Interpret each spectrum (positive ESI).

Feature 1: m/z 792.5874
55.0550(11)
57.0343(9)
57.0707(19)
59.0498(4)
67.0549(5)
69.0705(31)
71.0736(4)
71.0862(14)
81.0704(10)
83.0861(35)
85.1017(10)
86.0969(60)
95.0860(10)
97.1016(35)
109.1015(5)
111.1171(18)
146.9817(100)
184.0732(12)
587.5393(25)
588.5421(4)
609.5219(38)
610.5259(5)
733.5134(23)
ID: By mass alone: 111.1171 C8H15+, 109.1015 C8H13+, 97.1016 C7H13+, 95.0860 C7H11+, 86.0969 C5H12N+, 85.1017 C6H13+, 83.0861 C6H11+, 81.0704 C6H9+, 71.0862 C5H11+, 69.0705 C5H9+. No formula scored well. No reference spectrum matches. Observed at 69.3 min.

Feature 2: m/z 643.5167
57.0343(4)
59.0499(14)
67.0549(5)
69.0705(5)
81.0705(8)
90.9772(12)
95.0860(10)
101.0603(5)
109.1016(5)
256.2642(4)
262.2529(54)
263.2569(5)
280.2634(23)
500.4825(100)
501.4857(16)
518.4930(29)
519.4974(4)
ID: Composition C36H72N2O5P+; not identified further. Observed at 69.4 min.

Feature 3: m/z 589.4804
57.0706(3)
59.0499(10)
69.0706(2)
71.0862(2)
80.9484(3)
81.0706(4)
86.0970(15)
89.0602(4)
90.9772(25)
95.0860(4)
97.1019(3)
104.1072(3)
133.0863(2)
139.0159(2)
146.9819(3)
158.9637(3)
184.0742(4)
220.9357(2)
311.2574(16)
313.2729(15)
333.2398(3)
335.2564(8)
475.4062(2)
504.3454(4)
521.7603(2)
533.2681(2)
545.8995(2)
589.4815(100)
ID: By mass alone: 133.0863 C6H13O3+, 104.1072 C5H14NO+, 97.1019 C7H13+, 95.0860 C7H11+, 89.0602 C4H9O2+, 86.0970 C5H12N+, 81.0706 C6H9+, 71.0862 C5H11+. No formula scored well. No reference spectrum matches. Observed at 69.4 min.

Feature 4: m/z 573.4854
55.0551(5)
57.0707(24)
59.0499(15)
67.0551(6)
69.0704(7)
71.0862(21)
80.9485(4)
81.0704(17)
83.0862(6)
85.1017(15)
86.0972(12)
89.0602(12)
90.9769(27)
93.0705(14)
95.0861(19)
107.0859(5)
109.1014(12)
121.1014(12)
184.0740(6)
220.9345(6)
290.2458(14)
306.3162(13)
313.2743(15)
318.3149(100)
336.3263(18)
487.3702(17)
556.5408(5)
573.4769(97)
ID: By mass alone: 121.1014 C9H13+, 109.1014 C8H13+, 107.0859 C8H11+, 95.0861 C7H11+, 93.0705 C7H9+, 89.0602 C4H9O2+, 86.0972 C5H12N+, 85.1017 C6H13+, 83.0862 C6H11+, 81.0704 C6H9+, 71.0862 C5H11+, 69.0704 C5H9+. No formula scored well. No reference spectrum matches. Observed at 69.4 min.

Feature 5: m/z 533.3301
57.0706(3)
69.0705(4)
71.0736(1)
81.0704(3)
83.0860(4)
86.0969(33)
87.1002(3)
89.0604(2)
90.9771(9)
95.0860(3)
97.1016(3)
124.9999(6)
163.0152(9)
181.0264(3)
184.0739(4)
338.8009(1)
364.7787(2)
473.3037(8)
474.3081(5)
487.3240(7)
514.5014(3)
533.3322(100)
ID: By mass alone: 97.1016 C7H13+, 95.0860 C7H11+, 86.0969 C5H12N+, 83.0860 C6H11+, 81.0704 C6H9+, 69.0705 C5H9+. No formula scored well. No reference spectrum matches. Observed at 69.4 min.

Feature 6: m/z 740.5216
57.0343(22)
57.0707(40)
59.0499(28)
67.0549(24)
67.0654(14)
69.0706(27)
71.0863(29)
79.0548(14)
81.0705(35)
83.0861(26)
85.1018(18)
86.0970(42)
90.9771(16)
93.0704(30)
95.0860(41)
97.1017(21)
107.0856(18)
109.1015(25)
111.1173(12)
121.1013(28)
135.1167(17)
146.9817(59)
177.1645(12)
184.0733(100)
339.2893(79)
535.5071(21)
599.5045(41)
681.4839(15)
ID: Best ion formula, uncertain: C41H75NO8P+. Observed at 69.4 min.
Peaks: 57.0343: C3H5O+; 57.0707: C4H9+; 59.0499: C3H7O+; 67.0549: C5H7+; 69.0706: C5H9+; 71.0863: C5H11+; 79.0548: C6H7+; 81.0705: C6H9+; 83.0861: C6H11+; 85.1018: C6H13+; 86.0970: C5H12N+; 93.0704: C7H9+; 95.0860: C7H11+; 97.1017: C7H13+; 107.0856: C8H11+; 109.1015: C8H13+; 111.1173: C8H15+; 121.1013: C9H13+; 135.1167: C10H15+; 177.1645: C13H21+; 184.0733: C5H15NO4P+; 599.5045: C39H67O4+

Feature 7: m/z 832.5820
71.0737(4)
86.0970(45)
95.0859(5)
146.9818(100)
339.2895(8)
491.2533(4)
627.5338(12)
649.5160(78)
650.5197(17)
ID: C46H84NNaO8P+; most likely C46H84NO8P as [M+Na]+. No structure assigned. Class: Glycerophospholipids. Observed at 69.4 min.
Peaks: 86.0970: C5H12N+; 95.0859: C7H11+; 146.9818: C2H5NaO4P+; 339.2895: C21H39O3+; 627.5338: C39H72NaO4+

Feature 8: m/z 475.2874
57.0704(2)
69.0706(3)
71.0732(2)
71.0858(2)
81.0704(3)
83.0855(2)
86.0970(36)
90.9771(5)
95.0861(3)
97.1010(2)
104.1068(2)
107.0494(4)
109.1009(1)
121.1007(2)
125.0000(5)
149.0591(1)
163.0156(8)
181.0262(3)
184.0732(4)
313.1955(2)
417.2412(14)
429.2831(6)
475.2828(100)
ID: Mass differences fit CH2O2 to 429.2831. By mass alone: 107.0494 C7H7O+, 97.1010 C7H13+, 95.0861 C7H11+, 86.0970 C5H12N+, 83.0855 C6H11+, 81.0704 C6H9+, 57.0704 C4H9+. No formula scored well. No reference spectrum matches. Observed at 69.5 min.

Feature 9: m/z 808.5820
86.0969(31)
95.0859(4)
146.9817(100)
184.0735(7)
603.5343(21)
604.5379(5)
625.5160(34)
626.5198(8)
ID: C44H84NNaO8P+; most likely C44H84NO8P as [M+Na]+. No structure assigned. Class: Glycerophospholipids. Observed at 69.5 min.
Peaks: 86.0969: C5H12N+; 95.0859: C7H11+; 146.9817: C2H5NaO4P+; 603.5343: C37H72NaO4+

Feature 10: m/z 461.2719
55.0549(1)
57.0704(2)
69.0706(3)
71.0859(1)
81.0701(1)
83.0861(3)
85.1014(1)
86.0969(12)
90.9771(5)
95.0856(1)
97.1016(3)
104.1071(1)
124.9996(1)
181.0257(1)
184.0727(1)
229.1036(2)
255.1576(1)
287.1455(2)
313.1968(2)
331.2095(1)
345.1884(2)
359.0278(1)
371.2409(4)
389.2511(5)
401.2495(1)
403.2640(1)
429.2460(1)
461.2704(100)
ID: By mass alone: 104.1071 C5H14NO+, 97.1016 C7H13+, 86.0969 C5H12N+, 85.1014 C6H13+, 83.0861 C6H11+, 81.0701 C6H9+, 71.0859 C5H11+, 57.0704 C4H9+. No formula scored well. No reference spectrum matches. Observed at 69.5 min.

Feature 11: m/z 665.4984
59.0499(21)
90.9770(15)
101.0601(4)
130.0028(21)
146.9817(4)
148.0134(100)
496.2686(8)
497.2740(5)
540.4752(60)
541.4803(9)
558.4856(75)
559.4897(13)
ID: C36H71N2NaO5P+; most likely C36H71N2O5P as [M+Na]+. No structure assigned. Another ion of the same compound would help confirm this. Observed at 69.5 min.
Peaks: 59.0499: C3H7O+; 101.0601: C5H9O2+; 146.9817: C2H5NaO4P+; 148.0134: C2H8NNaO3P+; 540.4752: C34H63NNaO2+

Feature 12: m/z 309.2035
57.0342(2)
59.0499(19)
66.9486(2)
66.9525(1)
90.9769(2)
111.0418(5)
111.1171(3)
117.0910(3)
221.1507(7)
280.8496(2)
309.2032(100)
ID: Tentatively 2,2,4-Trimethyl-1,3-pentadienol diisobutyrate, CC(C)C(=O)OCC(C)(C)C(OC(=O)C(C)C)C(C)C (C16H30O4, [M+Na]+). Class: Carboxylic acids and derivatives. Observed at 69.6 min.
Peaks: 57.0342: C3H5O+; 59.0499: C3H7O+; 111.0418: C4H8NaO2+; 111.1171: C8H15+; 117.0910: C6H13O2+; 309.2032: C16H30NaO4+ precursor
Ranked candidates for C16H30O4 [M+Na]+: 2,2,4-Trimethyl-1,3-pentadienol diisobutyrate, CC(C)C(=O)OCC(C)(C)C(OC(=O)C(C)C)C(C)C, p=0.68; (3-butanoyloxy-2,2,4-trimethylpentyl) butanoate, CCCC(=O)OCC(C)(C)C(OC(=O)CCC)C(C)C, p=0.06; 2,4,4-trimethylpentane-1,3-diyl bis(2-methylpropanoate), CC(C)C(=O)OCC(C)C(OC(=O)C(C)C)C(C)(C)C, p=0.06; other, p=0.20

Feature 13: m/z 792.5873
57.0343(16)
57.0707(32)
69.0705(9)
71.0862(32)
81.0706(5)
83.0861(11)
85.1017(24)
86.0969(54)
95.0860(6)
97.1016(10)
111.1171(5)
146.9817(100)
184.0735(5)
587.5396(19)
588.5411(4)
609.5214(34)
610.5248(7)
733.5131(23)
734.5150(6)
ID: By mass alone: 97.1016 C7H13+, 95.0860 C7H11+, 86.0969 C5H12N+, 85.1017 C6H13+, 83.0861 C6H11+, 71.0862 C5H11+, 69.0705 C5H9+. No formula scored well. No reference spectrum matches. Observed at 69.7 min.

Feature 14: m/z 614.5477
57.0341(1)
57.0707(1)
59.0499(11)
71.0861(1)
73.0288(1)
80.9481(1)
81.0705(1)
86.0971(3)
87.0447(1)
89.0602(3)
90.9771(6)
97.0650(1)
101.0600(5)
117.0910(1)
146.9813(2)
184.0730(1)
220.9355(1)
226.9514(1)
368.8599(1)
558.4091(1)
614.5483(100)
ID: By mass alone: 117.0910 C6H13O2+, 101.0600 C5H9O2+, 97.0650 C6H9O+, 89.0602 C4H9O2+, 87.0447 C4H7O2+, 86.0971 C5H12N+, 81.0705 C6H9+, 73.0288 C3H5O2+, 71.0861 C5H11+, 57.0341 C3H5O+. Possible markers: 89.0602 (polyethylene glycol unit). No formula scored well. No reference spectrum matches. Observed at 69.7 min.

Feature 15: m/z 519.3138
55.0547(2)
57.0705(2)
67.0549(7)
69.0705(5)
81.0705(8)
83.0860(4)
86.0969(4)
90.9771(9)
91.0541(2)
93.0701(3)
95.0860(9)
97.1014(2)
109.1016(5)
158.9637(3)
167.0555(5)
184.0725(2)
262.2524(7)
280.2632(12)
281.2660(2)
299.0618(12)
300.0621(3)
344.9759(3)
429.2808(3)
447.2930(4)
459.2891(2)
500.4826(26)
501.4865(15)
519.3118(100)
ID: By mass alone: 109.1016 C8H13+, 97.1014 C7H13+, 95.0860 C7H11+, 93.0701 C7H9+, 91.0541 C7H7+, 86.0969 C5H12N+, 83.0860 C6H11+, 81.0705 C6H9+, 69.0705 C5H9+, 67.0549 C5H7+, 57.0705 C4H9+, 55.0547 C4H7+. No formula scored well. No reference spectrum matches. Observed at 69.8 min.

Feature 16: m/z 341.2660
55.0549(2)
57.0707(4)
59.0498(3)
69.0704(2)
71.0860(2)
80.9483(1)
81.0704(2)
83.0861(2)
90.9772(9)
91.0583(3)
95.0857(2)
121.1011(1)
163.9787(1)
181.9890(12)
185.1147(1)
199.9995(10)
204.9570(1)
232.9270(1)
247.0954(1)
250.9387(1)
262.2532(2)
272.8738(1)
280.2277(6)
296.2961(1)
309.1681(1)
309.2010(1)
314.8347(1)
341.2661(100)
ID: By mass alone: 121.1011 C9H13+, 95.0857 C7H11+, 83.0861 C6H11+, 81.0704 C6H9+, 71.0860 C5H11+, 69.0704 C5H9+, 59.0498 C3H7O+. No formula scored well. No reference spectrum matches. Observed at 69.8 min.

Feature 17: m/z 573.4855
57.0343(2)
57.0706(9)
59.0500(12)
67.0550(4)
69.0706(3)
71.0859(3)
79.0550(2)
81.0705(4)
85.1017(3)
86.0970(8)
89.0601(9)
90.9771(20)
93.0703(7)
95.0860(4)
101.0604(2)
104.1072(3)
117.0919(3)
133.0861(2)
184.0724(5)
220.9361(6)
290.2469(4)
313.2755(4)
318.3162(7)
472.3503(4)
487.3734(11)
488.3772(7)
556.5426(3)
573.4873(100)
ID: By mass alone: 133.0861 C6H13O3+, 104.1072 C5H14NO+, 101.0604 C5H9O2+, 95.0860 C7H11+, 93.0703 C7H9+, 89.0601 C4H9O2+, 86.0970 C5H12N+, 85.1017 C6H13+, 81.0705 C6H9+, 71.0859 C5H11+. Possible markers: 89.0601 (polyethylene glycol unit). No formula scored well. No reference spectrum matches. Observed at 69.8 min.

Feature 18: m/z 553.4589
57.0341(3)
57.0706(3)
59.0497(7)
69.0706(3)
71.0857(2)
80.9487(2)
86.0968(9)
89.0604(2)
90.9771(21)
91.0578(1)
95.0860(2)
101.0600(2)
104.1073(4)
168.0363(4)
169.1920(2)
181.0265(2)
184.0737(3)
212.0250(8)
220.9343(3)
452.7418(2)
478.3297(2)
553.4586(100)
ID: By mass alone: 104.1073 C5H14NO+, 101.0600 C5H9O2+, 95.0860 C7H11+, 89.0604 C4H9O2+, 86.0968 C5H12N+, 71.0857 C5H11+, 69.0706 C5H9+, 59.0497 C3H7O+, 57.0341 C3H5O+. Possible markers: 104.1073 (choline). No formula scored well. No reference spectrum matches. Observed at 69.8 min.

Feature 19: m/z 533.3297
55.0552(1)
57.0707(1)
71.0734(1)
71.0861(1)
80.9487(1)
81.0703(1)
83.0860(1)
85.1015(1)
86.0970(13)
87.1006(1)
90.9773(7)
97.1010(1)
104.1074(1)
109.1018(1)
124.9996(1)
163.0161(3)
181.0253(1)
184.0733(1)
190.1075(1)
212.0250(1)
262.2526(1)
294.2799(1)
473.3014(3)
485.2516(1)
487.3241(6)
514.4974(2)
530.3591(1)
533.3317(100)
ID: Best ion formula, uncertain: C23H45N6O8+. This spectrum alone may not be enough to confirm it. Observed at 69.8 min.
Peaks: 55.0552: C4H7+; 57.0707: C4H9+; 71.0861: C5H11+; 81.0703: C6H9+; 83.0860: C6H11+; 85.1015: C6H13+; 86.0970: C5H12N+; 97.1010: C7H13+; 104.1074: C5H14NO+; 109.1018: C8H13+; 124.9996: C4HN2O3+; 181.0253: C7H5N2O4+; 190.1075: C8H16NO4+; 294.2799: C19H36NO+; 487.3241: C22H43N6O6+ (loss of CH2O2); 533.3317: C23H45N6O8+ precursor

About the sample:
Species: Bathymodiolus gladius
Mass spectrometer: Q Exactive
Preparation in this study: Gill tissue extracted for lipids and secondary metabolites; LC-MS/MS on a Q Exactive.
This injection: material: gill tissue
Dataset: Bathymodiolus comp
